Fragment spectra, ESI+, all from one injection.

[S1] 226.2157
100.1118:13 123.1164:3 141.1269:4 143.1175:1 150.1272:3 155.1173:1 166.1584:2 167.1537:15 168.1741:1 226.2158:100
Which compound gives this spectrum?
Tentative composition C14H28NO+. A better scan would help confirm this. Retention time: 30.5 min.
Peak formulas, by exact mass: 100.1118: C6H14N+ loss of C8H14O | 123.1164: C9H15+ loss of C5H13NO | 141.1269: C9H17O+ loss of C5H11N | 166.1584: C11H20N+ loss of C3H8O | 168.1741: C11H22N+ loss of C3H6O | 226.2158: C14H28NO+ (precursor)

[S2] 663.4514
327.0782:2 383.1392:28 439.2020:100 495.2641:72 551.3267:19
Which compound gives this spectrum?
Likely Tris(2,4-di-tert-butylphenyl)phosphate, CC(C)(C)c1ccc(OP(=O)(Oc2ccc(C(C)(C)C)cc2C(C)(C)C)Oc2ccc(C(C)(C)C)cc2C(C)(C)C)c(C(C)(C)C)c1 or a close isomer (C42H63O4P, [M+H]+). Retention time: 35.2 min.
Chance of each structure for C42H63O4P [M+H]+: Tris(2,4-di-tert-butylphenyl)phosphate, CC(C)(C)c1ccc(OP(=O)(Oc2ccc(C(C)(C)C)cc2C(C)(C)C)Oc2ccc(C(C)(C)C)cc2C(C)(C)C)c(C(C)(C)C)c1, p=45% | tris(3,5-ditert-butylphenyl) phosphate, CC(C)(C)c1cc(OP(=O)(Oc2cc(C(C)(C)C)cc(C(C)(C)C)c2)Oc2cc(C(C)(C)C)cc(C(C)(C)C)c2)cc(C(C)(C)C)c1, p=3% | other, p=52%
Peak formulas, by exact mass: 383.1392: C22H24O4P+ | 439.2020: C26H32O4P+ | 495.2641: C30H40O4P+ loss of C12H24 | 551.3267: C34H48O4P+ loss of C8H16

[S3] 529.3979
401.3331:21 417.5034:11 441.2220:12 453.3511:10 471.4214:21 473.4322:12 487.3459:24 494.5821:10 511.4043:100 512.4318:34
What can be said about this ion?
Tentative composition C32H53N2O4+. Some main peaks are unassigned, so the spectrum may be mixed. Retention time: 31.0 min.

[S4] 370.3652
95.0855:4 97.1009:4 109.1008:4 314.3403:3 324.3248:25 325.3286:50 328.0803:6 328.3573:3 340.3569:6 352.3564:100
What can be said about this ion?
Losses from the precursor: H2O to 352.3564, C2H6O to 324.3248. No formula scored well. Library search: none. Retention time: 36.0 min.

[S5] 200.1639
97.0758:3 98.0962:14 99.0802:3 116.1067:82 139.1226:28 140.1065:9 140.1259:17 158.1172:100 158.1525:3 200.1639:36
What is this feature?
Ion C11H22NO2+, likely [M+H]+ of C11H21NO2; structure open. Retention time: 35.7 min.
Peak formulas, by exact mass: 98.0962: C6H12N+ loss of C5H10O2 | 116.1067: C6H14NO+ loss of C5H8O | 140.1065: C8H14NO+ loss of C3H8O | 158.1172: C8H16NO2+ loss of C3H6 | 200.1639: C11H22NO2+ (precursor)

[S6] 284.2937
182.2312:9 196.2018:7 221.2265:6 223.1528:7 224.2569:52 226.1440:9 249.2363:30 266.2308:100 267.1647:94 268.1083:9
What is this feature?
Tentative composition C18H38NO+. Some main peaks are unassigned, so the spectrum may be mixed. Retention time: 31.0 min.

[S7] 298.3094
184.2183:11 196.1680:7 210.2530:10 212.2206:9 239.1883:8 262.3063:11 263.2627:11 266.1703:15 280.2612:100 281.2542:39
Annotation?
Tentative composition C19H40NO+. Retention time: 33.7 min.

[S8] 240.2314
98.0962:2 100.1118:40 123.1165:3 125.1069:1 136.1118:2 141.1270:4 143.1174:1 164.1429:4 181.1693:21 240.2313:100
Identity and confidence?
Tentative composition C15H30NO+. Retention time: 34.0 min.
Peak formulas, by exact mass: 98.0962: C6H12N+ loss of C9H18O | 100.1118: C6H14N+ loss of C9H16O | 123.1165: C9H15+ loss of C6H15NO | 141.1270: C9H17O+ loss of C6H13N | 240.2313: C15H30NO+ (precursor)

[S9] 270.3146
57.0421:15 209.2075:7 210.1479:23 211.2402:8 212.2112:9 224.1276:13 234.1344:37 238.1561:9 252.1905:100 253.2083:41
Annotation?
Tentative composition C18H40N+. Some main peaks are unassigned, so the spectrum may be mixed. Retention time: 31.3 min.

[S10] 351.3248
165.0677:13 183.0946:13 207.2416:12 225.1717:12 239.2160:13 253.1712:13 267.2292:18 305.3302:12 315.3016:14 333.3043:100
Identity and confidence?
Composition C23H43O2+; not identified further. A better scan would help confirm this. Some main peaks are unassigned, so the spectrum may be mixed. Retention time: 34.5 min.

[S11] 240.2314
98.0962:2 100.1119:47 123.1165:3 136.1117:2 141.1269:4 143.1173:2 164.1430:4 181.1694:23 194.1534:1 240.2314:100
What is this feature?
Tentative composition C15H30NO+. Retention time: 35.4 min.
Peak formulas, by exact mass: 98.0962: C6H12N+ loss of C9H18O | 100.1119: C6H14N+ loss of C9H16O | 123.1165: C9H15+ loss of C6H15NO | 141.1269: C9H17O+ loss of C6H13N | 240.2314: C15H30NO+ (precursor)

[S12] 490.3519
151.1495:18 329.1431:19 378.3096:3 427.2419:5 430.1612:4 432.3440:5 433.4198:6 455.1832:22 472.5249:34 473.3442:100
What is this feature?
Tentative composition C29H48NO5+. A better scan would help confirm this. Some main peaks are unassigned, so the spectrum may be mixed. Retention time: 33.6 min.

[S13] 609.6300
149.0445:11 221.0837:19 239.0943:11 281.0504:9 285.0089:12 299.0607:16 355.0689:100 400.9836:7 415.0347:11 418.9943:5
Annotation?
Reads as siloxane background ion. Retention time: 34.9 min.

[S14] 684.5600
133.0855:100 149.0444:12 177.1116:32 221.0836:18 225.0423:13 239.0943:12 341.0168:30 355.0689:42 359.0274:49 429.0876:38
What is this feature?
Reads as siloxane background ion. Retention time: 33.0 min.

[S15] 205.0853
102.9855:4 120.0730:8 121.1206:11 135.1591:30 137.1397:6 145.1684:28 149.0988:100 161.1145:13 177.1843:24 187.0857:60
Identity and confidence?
Composition C12H13O3+; not identified further. A better scan would help confirm this. Some main peaks are unassigned, so the spectrum may be mixed. Retention time: 35.8 min.

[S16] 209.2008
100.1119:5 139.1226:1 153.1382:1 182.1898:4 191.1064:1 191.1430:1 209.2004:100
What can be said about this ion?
Ion C13H25N2+, likely [M+H]+ of C13H24N2; structure open. Retention time: 35.4 min.
Peak formulas, by exact mass: 100.1119: C6H14N+ loss of C7H11N | 139.1226: C8H15N2+ loss of C5H10 | 153.1382: C9H17N2+ loss of C4H8 | 182.1898: C12H24N+ loss of HCN | 209.2004: C13H25N2+ (precursor)

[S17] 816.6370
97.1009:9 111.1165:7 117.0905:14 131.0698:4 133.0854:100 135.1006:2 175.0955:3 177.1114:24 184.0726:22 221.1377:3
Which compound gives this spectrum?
Tentatively CCCCCCCCCCCCCCCCCCOCCOCCOCCOCCOCCOCCOCCOCCOCCOCCOCCOCCO or a related isomer (C42H86O13, [M+NH4]+). Retention time: 31.4 min.
Chance of each structure for C42H86O13 [M+NH4]+: CCCCCCCCCCCCCCCCCCOCCOCCOCCOCCOCCOCCOCCOCCOCCOCCOCCOCCO, p=48% | other, p=52%
Peak formulas, by exact mass: 97.1009: C7H13+ | 111.1165: C8H15+ | 117.0905: C6H13O2+ | 131.0698: C6H11O3+ | 133.0854: C6H13O3+ | 177.1114: C8H17O4+ | 184.0726: C9H12O4+•

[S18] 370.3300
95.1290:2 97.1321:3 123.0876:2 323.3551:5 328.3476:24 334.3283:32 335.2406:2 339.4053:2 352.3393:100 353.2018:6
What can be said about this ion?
Composition C22H44NO3+; not identified further. A better scan would help confirm this. Some main peaks are unassigned, so the spectrum may be mixed. Retention time: 33.3 min.

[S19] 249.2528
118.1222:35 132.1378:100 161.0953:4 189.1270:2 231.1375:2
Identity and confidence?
Small ions: 132.1378 C7H18NO+, 118.1222 C6H16NO+. No formula scored well. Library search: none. Retention time: 35.3 min.

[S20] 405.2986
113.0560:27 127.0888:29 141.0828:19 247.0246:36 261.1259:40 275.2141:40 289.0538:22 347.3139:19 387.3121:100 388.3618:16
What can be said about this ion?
Tentative composition C25H41O4+. A better scan would help confirm this. Some main peaks are unassigned, so the spectrum may be mixed. Retention time: 34.4 min.

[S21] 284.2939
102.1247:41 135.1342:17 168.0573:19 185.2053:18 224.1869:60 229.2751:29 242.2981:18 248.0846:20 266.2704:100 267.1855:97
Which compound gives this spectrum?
Tentative composition C18H38NO+. Retention time: 29.8 min.

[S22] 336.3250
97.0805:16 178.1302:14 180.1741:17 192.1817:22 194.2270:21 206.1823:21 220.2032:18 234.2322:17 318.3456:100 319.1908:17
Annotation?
Tentative composition C22H42NO+. A better scan would help confirm this. Some main peaks are unassigned, so the spectrum may be mixed. Retention time: 29.4 min.

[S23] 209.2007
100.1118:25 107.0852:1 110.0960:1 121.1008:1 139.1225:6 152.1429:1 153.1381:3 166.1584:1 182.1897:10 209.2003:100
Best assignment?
Ion C13H25N2+, likely [M+H]+ of C13H24N2; structure open. Retention time: 32.8 min.
Peak formulas, by exact mass: 100.1118: C6H14N+ loss of C7H11N | 139.1225: C8H15N2+ loss of C5H10 | 153.1381: C9H17N2+ loss of C4H8 | 166.1584: C11H20N+ loss of C2H5N | 182.1897: C12H24N+ loss of HCN | 209.2003: C13H25N2+ (precursor)

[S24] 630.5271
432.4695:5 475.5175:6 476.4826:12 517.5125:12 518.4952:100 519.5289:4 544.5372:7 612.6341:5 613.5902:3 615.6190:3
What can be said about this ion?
Reads as inorganic or metal-containing ion. A better scan would help confirm this. Retention time: 34.0 min.

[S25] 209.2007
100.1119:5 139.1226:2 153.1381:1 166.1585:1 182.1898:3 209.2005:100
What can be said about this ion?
Ion C13H25N2+, likely [M+H]+ of C13H24N2; structure open. Retention time: 34.0 min.
Peak formulas, by exact mass: 100.1119: C6H14N+ loss of C7H11N | 139.1226: C8H15N2+ loss of C5H10 | 153.1381: C9H17N2+ loss of C4H8 | 166.1585: C11H20N+ loss of C2H5N | 182.1898: C12H24N+ loss of HCN | 209.2005: C13H25N2+ (precursor)

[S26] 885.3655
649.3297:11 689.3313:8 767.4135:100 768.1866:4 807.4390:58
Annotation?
Tentative composition C53H59O8P2+. A better scan would help confirm this. Some main peaks are unassigned, so the spectrum may be mixed. Retention time: 30.6 min.

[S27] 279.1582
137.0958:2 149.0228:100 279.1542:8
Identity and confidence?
Tentatively Dibutyl phthalate, CCCCOC(=O)c1ccccc1C(=O)OCCCC or a related isomer (C16H22O4, [M+H]+). Retention time: 35.9 min.
Chance of each structure for C16H22O4 [M+H]+: Dibutyl phthalate, CCCCOC(=O)c1ccccc1C(=O)OCCCC, p=52% | Diisobutyl phthalate, CC(C)COC(=O)c1ccccc1C(=O)OCC(C)C, p=7% | MEHP, CCCCC(CC)COC(=O)c1ccccc1C(=O)O, p=5% | other, p=36%
Peak formulas, by exact mass: 149.0228: C8H5O3+ loss of C8H18O

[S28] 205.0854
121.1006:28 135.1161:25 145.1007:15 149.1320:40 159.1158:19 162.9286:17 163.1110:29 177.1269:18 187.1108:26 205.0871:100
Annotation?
Composition C12H13O3+; not identified further. A better scan would help confirm this. Retention time: 32.4 min.

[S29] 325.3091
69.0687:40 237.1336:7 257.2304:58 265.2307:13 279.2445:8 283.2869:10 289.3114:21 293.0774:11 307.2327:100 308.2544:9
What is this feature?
Tentative composition C21H41O2+. A better scan would help confirm this. Retention time: 34.4 min.

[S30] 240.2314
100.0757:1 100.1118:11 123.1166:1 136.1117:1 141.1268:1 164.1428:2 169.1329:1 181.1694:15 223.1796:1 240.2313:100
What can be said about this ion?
Tentative composition C15H30NO+. Retention time: 32.8 min.

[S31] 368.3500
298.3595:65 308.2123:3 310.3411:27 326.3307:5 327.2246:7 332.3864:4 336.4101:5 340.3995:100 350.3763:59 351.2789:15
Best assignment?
Composition C23H46NO2+; not identified further. A better scan would help confirm this. Some main peaks are unassigned, so the spectrum may be mixed. Retention time: 33.6 min.

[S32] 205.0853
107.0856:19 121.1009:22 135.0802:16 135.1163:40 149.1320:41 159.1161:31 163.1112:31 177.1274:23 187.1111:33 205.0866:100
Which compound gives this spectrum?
Tentative composition C12H13O3+. A better scan would help confirm this. Retention time: 31.3 min.

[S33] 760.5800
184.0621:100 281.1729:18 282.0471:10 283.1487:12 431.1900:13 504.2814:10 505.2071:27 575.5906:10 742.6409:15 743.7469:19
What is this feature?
Tentative composition C42H83NO8P+. A better scan would help confirm this. Retention time: 33.8 min.

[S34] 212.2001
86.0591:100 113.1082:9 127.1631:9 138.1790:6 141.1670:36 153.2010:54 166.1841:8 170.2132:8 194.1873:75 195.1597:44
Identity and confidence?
Tentative composition C13H26NO+. Retention time: 33.6 min.

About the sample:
Species: Homo sapiens
MS platform: LTQ Orbitrap Velos
Method: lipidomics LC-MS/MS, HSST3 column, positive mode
Material: primary lung fibroblasts
Time: 0 h
Treatment: icMERS-CoV infection
Data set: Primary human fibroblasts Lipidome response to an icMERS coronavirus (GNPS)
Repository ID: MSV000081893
